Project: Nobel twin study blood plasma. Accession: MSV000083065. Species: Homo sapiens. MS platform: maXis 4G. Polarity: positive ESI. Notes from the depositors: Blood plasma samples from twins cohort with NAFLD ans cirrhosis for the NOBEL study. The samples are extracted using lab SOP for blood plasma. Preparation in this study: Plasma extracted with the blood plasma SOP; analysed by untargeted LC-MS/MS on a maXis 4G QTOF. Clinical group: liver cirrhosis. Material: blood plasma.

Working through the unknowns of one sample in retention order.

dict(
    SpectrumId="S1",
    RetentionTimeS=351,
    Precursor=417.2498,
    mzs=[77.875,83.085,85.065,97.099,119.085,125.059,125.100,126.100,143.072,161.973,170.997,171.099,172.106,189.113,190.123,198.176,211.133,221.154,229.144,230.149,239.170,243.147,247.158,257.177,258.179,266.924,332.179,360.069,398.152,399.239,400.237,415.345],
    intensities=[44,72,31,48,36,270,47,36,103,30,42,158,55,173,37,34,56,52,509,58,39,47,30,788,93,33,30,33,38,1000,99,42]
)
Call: C21H37O8+; most likely C21H36O8 as [M+H]+. No structure assigned.
Peaks: 83.085 C6H11+; 189.113 C9H17O4+; 211.133 C12H19O3+; 221.154 C14H21O2+; 229.144 C12H21O4+; 257.177 C14H25O4+; 399.239 C21H35O7+
Possible structures for C21H36O8 [M+H]+ (probability): 0.18 CC(C)(COC(=O)CCCCCCCC(=O)O)COC(=O)CCCCCC(=O)O (in silico); 0.82 something else

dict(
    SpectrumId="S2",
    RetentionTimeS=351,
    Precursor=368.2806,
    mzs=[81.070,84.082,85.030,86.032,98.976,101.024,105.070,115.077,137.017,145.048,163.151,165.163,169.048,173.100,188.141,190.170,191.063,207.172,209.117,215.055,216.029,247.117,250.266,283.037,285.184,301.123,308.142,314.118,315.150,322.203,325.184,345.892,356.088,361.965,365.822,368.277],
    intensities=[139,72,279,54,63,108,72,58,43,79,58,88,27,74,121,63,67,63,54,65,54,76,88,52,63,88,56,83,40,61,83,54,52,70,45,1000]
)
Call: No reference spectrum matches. No formula scored well. By mass alone: 105.070 C8H9+, 101.024 C4H5O3+, 84.082 C5H10N+, 81.070 C6H9+. Possible markers: 84.082 (lysine or pipecolate immonium).

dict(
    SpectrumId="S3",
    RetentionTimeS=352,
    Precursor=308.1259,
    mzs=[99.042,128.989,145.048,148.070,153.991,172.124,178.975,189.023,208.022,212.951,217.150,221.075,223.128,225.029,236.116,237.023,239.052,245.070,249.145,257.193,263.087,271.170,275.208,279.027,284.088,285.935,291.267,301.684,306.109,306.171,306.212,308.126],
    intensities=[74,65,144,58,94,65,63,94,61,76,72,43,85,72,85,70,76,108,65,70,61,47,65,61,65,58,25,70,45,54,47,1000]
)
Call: Ion formula C17H19NNaO3+; adduct and structure open. This ion alone may not settle the call.

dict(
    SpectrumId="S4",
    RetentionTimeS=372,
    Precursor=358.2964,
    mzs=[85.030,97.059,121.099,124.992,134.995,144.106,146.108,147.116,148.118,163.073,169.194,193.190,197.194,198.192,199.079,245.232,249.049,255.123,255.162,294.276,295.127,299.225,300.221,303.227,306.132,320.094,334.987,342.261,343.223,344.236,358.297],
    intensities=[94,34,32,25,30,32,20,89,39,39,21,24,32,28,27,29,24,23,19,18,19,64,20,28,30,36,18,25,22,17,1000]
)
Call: Ion formula probably C20H40NO4+. A better scan would help confirm this.

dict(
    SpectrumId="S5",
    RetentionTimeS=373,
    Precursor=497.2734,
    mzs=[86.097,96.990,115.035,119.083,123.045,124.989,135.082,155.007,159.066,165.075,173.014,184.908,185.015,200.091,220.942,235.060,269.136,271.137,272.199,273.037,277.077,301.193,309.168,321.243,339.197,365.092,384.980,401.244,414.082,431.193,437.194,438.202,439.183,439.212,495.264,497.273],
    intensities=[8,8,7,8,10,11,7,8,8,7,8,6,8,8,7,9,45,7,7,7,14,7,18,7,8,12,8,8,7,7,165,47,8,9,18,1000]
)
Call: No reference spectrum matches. No formula scored well. Mass differences fit C3H9N to 438.202. By mass alone: 123.045 C7H7O2+.

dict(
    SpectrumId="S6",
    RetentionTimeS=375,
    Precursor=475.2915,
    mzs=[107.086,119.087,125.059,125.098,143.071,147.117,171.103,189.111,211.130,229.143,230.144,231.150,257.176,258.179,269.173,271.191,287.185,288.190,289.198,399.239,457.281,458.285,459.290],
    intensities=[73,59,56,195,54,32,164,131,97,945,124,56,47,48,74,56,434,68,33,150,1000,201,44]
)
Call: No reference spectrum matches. No formula scored well. Mass differences fit H2O to 457.281. By mass alone: 171.103 C9H15O3+, 107.086 C8H11+.

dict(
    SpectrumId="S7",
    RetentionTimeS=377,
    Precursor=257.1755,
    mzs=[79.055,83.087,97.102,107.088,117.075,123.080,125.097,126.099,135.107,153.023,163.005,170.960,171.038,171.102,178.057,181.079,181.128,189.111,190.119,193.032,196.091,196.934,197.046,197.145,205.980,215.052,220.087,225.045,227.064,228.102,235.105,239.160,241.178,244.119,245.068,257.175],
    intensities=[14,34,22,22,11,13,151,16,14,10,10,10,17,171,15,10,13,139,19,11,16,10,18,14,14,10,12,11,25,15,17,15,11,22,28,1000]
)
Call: Ion formula probably C14H25O4+.
Peaks: 79.055 C6H7+; 97.102 C7H13+; 125.097 C8H13O+; 171.102 C9H15O3+; 257.175 precursor
Possible structures for C14H24O4 [M+H]+ (probability): 0.07 COC(C)CCOC(=O)C1CC2OC2(C)CC1C; 0.05 COCCCCOC(=O)C1CC2OC2(C)CC1C; 0.88 something else

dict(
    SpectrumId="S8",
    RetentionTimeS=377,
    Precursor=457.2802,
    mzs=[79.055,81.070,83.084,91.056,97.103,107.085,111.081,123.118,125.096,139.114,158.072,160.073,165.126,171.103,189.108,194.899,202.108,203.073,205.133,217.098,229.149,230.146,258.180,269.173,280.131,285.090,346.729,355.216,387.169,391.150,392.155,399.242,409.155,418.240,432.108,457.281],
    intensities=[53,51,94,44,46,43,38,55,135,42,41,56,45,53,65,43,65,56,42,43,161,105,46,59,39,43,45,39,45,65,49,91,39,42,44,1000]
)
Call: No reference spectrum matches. No formula scored well. By mass alone: 171.103 C9H15O3+, 123.118 C9H15+, 107.085 C8H11+, 81.070 C6H9+, 79.055 C6H7+.

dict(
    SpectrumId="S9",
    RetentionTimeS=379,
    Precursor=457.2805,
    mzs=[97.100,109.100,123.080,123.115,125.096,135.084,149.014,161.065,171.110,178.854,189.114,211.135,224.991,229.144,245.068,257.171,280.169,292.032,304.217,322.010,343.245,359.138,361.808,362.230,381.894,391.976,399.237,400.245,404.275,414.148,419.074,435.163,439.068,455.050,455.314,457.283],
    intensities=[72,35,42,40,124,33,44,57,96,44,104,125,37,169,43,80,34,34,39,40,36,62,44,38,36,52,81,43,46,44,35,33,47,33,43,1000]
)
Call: Possibly a dimer of the ion at 229.144. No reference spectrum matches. No formula scored well.

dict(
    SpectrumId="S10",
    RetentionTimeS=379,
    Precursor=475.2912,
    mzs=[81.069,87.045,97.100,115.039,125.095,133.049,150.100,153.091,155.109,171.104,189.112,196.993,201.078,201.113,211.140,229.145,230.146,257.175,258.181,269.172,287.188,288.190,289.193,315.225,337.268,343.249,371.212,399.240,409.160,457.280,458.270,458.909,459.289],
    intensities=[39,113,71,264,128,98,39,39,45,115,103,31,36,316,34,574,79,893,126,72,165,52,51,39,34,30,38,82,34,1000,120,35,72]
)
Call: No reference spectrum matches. Candidate ion formulas, none certain: C25H39N4O5+ (score 0.18, explains 80%). Mass differences fit H2O to 457.280. By mass alone: 115.039 C5H7O3+, 87.045 C4H7O2+.

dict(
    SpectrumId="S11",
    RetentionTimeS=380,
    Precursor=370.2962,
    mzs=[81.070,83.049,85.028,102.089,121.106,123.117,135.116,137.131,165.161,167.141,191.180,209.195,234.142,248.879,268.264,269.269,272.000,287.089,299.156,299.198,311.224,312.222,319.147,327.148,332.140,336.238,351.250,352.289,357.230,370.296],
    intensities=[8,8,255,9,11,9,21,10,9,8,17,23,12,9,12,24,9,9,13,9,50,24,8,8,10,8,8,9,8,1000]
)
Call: Ion formula C21H40NO4+; adduct and structure open. A better scan would help confirm this.
Peaks: 85.028 C4H5O2+; 191.180 C14H23+; 268.264 C17H34NO+; 311.224 C18H31O4+; 370.296 precursor

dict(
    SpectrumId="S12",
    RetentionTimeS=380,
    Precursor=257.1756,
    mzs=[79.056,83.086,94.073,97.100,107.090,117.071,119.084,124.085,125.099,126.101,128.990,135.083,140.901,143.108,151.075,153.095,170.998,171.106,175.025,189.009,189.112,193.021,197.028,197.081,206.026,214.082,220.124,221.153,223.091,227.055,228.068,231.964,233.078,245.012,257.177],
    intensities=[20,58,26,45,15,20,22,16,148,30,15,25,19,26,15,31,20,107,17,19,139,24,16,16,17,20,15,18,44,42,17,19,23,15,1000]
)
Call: Ion formula probably C14H25O4+.

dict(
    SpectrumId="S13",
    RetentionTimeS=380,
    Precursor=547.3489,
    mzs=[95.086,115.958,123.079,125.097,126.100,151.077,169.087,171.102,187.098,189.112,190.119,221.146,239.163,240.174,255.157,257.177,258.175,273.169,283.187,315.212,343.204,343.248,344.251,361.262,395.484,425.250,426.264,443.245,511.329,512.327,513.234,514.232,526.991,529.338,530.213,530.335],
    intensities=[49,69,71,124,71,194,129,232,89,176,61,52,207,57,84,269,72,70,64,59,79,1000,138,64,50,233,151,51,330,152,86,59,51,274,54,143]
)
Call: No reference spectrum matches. Candidate ion formulas, none certain: C29H47N4O6+ (score 0.22, explains 82%). Mass differences fit H2O to 529.338, 2 H2O to 511.329. By mass alone: 151.077 C9H11O2+, 125.097 C8H13O+.

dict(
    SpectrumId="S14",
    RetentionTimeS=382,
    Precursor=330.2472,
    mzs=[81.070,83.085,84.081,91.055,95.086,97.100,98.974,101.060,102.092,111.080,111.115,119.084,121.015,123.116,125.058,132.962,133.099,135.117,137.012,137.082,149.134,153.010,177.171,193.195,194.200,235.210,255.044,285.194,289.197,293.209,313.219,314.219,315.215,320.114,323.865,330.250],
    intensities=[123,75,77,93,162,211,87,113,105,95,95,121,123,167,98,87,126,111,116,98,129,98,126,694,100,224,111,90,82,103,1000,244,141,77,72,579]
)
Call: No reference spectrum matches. Candidate ion formulas, none certain: C18H36NO2S+ (score 0.28, explains 51%). By mass alone: 123.116 C9H15+, 102.092 C5H12NO+, 95.086 C7H11+, 91.055 C7H7+, 84.081 C5H10N+, 83.085 C6H11+, 81.070 C6H9+.

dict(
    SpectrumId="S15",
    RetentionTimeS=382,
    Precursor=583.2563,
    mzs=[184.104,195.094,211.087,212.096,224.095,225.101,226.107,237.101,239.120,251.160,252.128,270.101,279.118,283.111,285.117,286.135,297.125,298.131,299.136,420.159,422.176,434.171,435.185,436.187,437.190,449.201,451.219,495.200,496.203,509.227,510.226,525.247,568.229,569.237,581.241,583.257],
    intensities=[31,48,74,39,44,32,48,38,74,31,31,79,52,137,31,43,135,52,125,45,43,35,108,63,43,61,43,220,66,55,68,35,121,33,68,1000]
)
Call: Ion formula probably C33H35N4O6+. Likely class: Tetrapyrroles and derivatives.
Peaks: 211.087 C13H11N2O+; 212.096 C13H12N2O+•; 224.095 C14H12N2O+•; 225.101 C11H15NO4+•; 237.101 C12H15NO4+•; 239.120 C15H15N2O+; 251.160 C10H23N2O5+; 252.128 C16H16N2O+•; 270.101 C15H14N2O3+•; 279.118 C22H15+; 283.111 C19H13N3+•; 286.135 C19H16N3+; 297.125 C17H17N2O3+; 299.136 C12H19N4O5+; 422.176 C28H24NO3+; 434.171 C24H24N3O5+; 436.187 C24H26N3O5+; 437.190 C31H23N3+•; 449.201 C28H25N4O2+; 510.226 C32H32NO5+; 583.257 precursor
Possible structures for C33H34N4O6 [M+H]+ (probability): 0.08 C=Cc1c(C=C2NC(=O)C(CCC(=O)O)=C2C)[nH]c(C=c2[nH]c(=CC3=NC(=O)C(CCC(=O)O)=C3C)c(C)c2C=C)c1C; 0.04 C=Cc1c(O)[nH]c(=C=c2[nH]c(=Cc3[nH]c(C=c4[nH]c(O)c(C=C)c4=C)c(C)c3CCC(=O)O)c(CCC(=O)O)c2C)c1=C; 0.04 C=C=c1c(C)c(O)[nH]c1=C=c1[nH]c(=Cc2[nH]c(C=c3[nH]c(O)c(C)c3=C=C)c(CCC(=O)O)c2C)c(C)c1CCC(=O)O; 0.04 C=C=c1c(C)c(O)[nH]c1=C=c1[nH]c(=Cc2[nH]c(C=c3[nH]c(O)c(C)c3=C=C)c(C)c2CCC(=O)O)c(CCC(=O)O)c1C; 0.80 something else
